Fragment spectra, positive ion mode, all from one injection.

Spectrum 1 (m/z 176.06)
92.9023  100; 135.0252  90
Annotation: Likely inorganic or metal-containing ion. A better scan would help confirm this. (p = 0.78). RT = 52 s

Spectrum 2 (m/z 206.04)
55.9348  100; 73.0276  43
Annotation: Likely inorganic or metal-containing ion. A better scan would help confirm this. (p = 0.78). RT = 50 s

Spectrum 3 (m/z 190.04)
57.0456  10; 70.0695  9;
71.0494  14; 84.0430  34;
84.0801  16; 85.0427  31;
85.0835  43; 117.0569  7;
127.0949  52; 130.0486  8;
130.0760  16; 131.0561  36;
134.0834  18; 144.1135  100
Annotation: Likely inorganic or metal-containing ion. A better scan would help confirm this. (p = 0.78). RT = 73 s

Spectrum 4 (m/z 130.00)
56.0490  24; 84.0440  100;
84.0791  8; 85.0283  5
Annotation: Likely inorganic or metal-containing ion. A better scan would help confirm this. (p = 0.78). RT = 67 s

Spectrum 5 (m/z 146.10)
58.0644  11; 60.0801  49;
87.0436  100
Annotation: Likely inorganic or metal-containing ion. A better scan would help confirm this. (p = 0.78). RT = 66 s

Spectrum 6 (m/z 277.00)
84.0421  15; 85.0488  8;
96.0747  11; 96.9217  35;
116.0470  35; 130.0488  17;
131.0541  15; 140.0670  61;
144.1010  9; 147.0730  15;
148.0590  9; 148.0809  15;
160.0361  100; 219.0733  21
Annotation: Likely inorganic or metal-containing ion. A better scan would help confirm this. (p = 0.78). RT = 67 s

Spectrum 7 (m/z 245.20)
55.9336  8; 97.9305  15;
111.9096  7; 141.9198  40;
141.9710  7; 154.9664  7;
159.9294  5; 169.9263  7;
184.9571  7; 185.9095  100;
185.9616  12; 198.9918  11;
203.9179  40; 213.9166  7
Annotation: Likely inorganic or metal-containing ion. (p = 0.80). RT = 54 s

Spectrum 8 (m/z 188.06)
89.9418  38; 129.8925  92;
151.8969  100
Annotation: Likely inorganic or metal-containing ion. A better scan would help confirm this. (p = 0.78). RT = 42 s

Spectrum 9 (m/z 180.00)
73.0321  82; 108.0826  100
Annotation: Likely inorganic or metal-containing ion. A better scan would help confirm this. (p = 0.78). RT = 46 s

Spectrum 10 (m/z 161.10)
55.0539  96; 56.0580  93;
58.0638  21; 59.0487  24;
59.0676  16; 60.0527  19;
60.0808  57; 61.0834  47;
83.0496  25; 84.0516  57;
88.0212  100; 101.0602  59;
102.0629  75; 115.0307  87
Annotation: Likely inorganic or metal-containing ion. A better scan would help confirm this. (p = 0.78). RT = 71 s

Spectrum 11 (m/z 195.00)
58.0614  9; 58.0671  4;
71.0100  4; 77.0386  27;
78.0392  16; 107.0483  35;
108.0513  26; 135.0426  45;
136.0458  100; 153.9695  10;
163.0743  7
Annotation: Likely inorganic or metal-containing ion. A better scan would help confirm this. (p = 0.78). RT = 46 s

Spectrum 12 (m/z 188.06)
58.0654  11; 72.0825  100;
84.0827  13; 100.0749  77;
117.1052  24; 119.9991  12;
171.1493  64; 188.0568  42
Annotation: Likely inorganic or metal-containing ion. A better scan would help confirm this. (p = 0.78). RT = 63 s

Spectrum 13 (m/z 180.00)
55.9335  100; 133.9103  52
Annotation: Likely inorganic or metal-containing ion. A better scan would help confirm this. (p = 0.78). RT = 38 s

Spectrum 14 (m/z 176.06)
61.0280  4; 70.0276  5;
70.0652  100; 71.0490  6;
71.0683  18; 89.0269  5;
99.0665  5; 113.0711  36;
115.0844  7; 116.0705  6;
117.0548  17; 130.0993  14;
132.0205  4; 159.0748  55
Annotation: Likely inorganic or metal-containing ion. A better scan would help confirm this. (p = 0.78). RT = 68 s

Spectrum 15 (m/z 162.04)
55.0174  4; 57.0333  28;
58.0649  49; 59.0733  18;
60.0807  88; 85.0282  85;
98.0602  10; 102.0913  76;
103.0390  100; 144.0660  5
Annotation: Low-mass fragments fit 103.0390 C4H7O3+, 85.0282 C4H5O2+, 58.0649 C3H8N+, 57.0333 C3H5O+. No confident formula. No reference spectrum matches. RT = 65 s

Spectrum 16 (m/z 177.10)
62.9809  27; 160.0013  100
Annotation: Likely inorganic or metal-containing ion. A better scan would help confirm this. (p = 0.78). RT = 61 s

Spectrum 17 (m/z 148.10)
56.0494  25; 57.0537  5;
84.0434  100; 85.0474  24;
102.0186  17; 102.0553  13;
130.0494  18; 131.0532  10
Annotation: Likely inorganic or metal-containing ion. A better scan would help confirm this. (p = 0.78). RT = 66 s

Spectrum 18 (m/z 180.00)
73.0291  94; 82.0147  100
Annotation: Likely inorganic or metal-containing ion. A better scan would help confirm this. (p = 0.78). RT = 49 s

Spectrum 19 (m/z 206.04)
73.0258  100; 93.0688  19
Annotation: Likely inorganic or metal-containing ion. A better scan would help confirm this. (p = 0.78). RT = 47 s

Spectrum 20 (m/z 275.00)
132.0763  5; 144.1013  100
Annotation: Likely inorganic or metal-containing ion. A better scan would help confirm this. (p = 0.78). RT = 67 s

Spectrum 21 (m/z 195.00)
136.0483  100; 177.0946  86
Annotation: Likely inorganic or metal-containing ion. A better scan would help confirm this. (p = 0.78). RT = 56 s

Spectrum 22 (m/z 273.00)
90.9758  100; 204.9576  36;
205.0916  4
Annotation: Likely inorganic or metal-containing ion. (p = 0.80). RT = 57 s

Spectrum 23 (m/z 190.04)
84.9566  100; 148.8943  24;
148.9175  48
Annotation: Likely inorganic or metal-containing ion. A better scan would help confirm this. (p = 0.78). RT = 55 s

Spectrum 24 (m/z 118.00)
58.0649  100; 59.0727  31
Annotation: Likely inorganic or metal-containing ion. A better scan would help confirm this. (p = 0.78). RT = 66 s

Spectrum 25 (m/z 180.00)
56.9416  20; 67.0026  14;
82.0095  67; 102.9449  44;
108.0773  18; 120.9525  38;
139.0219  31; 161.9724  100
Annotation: Likely inorganic or metal-containing ion. A better scan would help confirm this. (p = 0.78). RT = 51 s

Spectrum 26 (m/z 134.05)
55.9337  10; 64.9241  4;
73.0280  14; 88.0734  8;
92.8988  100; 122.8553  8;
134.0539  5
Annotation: Likely inorganic or metal-containing ion. (p = 0.80). RT = 45 s

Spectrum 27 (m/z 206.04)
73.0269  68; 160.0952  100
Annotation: Likely inorganic or metal-containing ion. A better scan would help confirm this. (p = 0.78). RT = 40 s

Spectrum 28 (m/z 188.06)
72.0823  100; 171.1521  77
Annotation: Likely inorganic or metal-containing ion. A better scan would help confirm this. (p = 0.78). RT = 57 s

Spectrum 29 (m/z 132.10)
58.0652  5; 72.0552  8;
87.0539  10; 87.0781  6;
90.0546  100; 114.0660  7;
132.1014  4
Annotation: Low-mass fragments fit 90.0546 C3H8NO2+, 72.0552 C2H6N3+, 58.0652 C3H8N+. No confident formula. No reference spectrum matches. The spectrum may be mixed. RT = 66 s

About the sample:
Species: Mus musculus
Instrument: ABI Sciex 5600 TripleTOF
This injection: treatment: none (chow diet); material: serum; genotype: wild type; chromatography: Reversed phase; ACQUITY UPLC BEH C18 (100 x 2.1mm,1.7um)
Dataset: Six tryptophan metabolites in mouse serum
